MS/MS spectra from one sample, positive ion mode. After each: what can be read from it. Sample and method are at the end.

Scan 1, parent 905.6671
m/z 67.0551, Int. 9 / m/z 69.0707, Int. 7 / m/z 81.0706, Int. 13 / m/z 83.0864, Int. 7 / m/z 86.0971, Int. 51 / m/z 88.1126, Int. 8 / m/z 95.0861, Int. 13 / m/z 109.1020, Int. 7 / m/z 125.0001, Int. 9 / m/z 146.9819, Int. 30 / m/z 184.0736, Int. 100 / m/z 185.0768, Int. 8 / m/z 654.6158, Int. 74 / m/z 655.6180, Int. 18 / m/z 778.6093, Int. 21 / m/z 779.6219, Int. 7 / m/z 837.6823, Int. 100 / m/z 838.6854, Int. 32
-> Small ions: 95.0861 C7H11+, 88.1126 C5H14N+, 86.0971 C5H12N+, 81.0706 C6H9+, 67.0551 C5H7+. It comes off at 681 s.

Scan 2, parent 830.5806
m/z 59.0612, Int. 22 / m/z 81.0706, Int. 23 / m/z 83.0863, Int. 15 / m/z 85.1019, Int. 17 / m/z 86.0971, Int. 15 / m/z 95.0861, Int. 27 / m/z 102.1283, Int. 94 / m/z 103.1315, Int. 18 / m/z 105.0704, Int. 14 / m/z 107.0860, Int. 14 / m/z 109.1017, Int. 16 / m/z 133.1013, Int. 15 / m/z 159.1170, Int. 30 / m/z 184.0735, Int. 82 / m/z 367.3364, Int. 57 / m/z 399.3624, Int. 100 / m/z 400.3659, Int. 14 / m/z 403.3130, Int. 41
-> Small ions: 159.1170 C12H15+, 102.1283 C6H16N+, 95.0861 C7H11+, 81.0706 C6H9+, 59.0612 C2H7N2+. It comes off at 679 s.

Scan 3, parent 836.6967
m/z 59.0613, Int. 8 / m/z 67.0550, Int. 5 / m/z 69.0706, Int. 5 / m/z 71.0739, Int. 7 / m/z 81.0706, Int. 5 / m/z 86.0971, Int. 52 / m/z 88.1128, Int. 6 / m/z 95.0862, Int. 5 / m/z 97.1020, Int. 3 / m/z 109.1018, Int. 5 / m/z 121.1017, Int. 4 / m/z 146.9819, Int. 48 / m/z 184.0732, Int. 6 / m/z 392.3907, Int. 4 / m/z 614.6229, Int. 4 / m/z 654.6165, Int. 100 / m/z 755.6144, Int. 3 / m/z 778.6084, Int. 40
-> Small ions: 109.1018 C8H13+, 88.1128 C5H14N+, 86.0971 C5H12N+, 67.0550 C5H7+, 59.0613 C2H7N2+. It comes off at 678 s.

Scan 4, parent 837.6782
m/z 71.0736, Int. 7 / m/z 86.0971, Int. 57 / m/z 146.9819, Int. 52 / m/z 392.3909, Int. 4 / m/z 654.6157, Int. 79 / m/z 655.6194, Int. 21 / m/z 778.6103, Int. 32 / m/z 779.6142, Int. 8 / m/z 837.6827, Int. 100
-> Mass differences fit C3H9N to 778.6103. Likely the lipid SM 42:1;O2 (C47H95N2O6P, [M+Na]+). It comes off at 680 s.

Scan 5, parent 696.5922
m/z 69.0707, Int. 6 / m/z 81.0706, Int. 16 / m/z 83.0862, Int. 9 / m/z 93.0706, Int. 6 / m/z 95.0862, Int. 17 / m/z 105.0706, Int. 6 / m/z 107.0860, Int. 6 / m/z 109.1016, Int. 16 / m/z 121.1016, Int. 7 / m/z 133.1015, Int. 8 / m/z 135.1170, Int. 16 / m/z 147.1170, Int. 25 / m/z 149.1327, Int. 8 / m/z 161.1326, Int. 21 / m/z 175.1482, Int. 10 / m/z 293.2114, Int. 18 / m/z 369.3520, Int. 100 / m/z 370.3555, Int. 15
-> Fragments: 369.3520 C27H45+, 293.2114 C18H29O3+, 161.1326 C12H17+, 147.1170 C11H15+, 109.1016 C8H13+, 95.0862 C7H11+. Ion C45H78NO4+, likely [M+NH4]+ of C45H74O4; structure open. Class: Steroids and steroid derivatives. It comes off at 679 s.

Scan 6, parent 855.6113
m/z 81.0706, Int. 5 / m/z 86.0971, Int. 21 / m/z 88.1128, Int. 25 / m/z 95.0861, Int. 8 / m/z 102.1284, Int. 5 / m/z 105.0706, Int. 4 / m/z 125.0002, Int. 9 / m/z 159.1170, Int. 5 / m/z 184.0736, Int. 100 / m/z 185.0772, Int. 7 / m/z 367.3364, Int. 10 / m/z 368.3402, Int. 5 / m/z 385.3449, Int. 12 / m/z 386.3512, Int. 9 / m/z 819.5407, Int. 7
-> Small ions: 95.0861 C7H11+, 88.1128 C5H14N+, 86.0971 C5H12N+. It comes off at 681 s.

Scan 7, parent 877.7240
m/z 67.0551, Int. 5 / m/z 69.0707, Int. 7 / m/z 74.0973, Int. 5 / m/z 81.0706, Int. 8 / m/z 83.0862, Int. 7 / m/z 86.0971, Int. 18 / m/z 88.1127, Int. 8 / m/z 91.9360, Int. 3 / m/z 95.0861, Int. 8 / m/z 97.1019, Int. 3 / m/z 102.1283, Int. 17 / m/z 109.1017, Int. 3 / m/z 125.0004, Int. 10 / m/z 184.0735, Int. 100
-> Small ions: 102.1283 C6H16N+, 95.0861 C7H11+, 88.1127 C5H14N+, 86.0971 C5H12N+, 81.0706 C6H9+. It comes off at 677 s.

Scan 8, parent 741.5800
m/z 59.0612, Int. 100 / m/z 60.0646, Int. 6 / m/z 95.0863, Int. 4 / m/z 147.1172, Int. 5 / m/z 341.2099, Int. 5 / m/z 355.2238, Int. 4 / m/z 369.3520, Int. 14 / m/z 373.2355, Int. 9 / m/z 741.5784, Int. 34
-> Best ion formula, uncertain: C48H78NaO4+. This ion alone may not settle the call. Much of the strong signal is not assigned to this ion. It comes off at 678 s.

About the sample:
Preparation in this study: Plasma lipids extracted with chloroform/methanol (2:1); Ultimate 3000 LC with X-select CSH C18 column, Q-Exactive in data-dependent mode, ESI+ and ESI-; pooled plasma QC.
Run type: pooled QC
Study: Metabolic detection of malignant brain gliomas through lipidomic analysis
